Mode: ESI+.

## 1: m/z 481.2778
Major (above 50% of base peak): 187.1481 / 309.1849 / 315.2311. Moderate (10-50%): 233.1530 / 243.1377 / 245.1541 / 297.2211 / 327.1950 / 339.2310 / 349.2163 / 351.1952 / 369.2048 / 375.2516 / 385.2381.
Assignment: Ion formula probably C26H41O8+. RT 4.4 min.

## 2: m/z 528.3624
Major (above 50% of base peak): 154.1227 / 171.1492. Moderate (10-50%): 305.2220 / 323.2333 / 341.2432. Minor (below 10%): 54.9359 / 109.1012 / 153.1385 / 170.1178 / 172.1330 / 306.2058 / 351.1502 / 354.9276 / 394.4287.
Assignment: Fragments with one fitting formula: 172.1330 C9H18NO2+, 171.1492 C9H19N2O+, 170.1178 C9H16NO2+, 154.1227 C9H16NO+, 153.1385 C9H17N2+. Candidate ion formulas, none certain: C27H50N3O7+ (90% of fragment height). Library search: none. RT 4.4 min.

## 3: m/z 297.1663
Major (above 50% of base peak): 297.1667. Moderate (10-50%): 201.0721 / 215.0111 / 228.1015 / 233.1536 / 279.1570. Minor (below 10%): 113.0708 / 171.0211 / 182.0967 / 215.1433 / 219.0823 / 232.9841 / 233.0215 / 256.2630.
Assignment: Neutral losses: H2O to 279.1570. The ion is C14H26NaO5+. This ion alone may not settle the call. RT 4.4 min.

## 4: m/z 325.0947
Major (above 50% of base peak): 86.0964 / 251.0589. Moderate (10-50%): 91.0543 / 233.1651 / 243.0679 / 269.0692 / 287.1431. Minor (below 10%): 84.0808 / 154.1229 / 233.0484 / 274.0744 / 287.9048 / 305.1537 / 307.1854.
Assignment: Fragments with one fitting formula: 91.0543 C7H7+, 86.0964 C5H12N+. Possible markers: 91.0543 (benzyl or tropylium), 86.0964 (leucine or isoleucine immonium). No formula scored well. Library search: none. RT 4.4 min.

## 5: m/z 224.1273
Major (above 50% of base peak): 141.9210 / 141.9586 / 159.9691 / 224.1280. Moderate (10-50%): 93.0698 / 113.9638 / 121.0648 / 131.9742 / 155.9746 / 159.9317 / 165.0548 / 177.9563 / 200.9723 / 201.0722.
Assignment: Neutral losses: C3H9N to 165.0548. The ion is C12H18NO3+. This scan alone may not settle the call. Much of the strong signal is not assigned to this ion. RT 4.4 min.

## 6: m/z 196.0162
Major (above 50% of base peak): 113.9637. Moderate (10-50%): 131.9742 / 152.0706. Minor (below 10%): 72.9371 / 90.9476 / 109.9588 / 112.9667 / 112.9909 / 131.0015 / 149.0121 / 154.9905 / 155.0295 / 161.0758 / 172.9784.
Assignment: Reads as iron adduct ion (FeC6H10N3O+). RT 4.4 min.

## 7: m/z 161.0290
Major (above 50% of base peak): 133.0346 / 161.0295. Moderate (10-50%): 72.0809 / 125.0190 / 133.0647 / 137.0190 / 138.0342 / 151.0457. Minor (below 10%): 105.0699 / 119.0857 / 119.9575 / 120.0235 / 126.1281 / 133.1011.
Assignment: Reads as magnesium adduct ion (MgC4H9O5+). RT 4.4 min.

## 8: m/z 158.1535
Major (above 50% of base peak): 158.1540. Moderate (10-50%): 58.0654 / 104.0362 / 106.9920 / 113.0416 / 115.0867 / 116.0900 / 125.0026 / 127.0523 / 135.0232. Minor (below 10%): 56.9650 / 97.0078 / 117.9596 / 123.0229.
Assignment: Ion formula probably C9H20NO+. This spectrum alone may not be enough to confirm it. Much of the strong signal is not assigned to this ion. RT 4.4 min.

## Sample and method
Source: Mandrillus sphinx
Acquired on: Q Exactive
Sample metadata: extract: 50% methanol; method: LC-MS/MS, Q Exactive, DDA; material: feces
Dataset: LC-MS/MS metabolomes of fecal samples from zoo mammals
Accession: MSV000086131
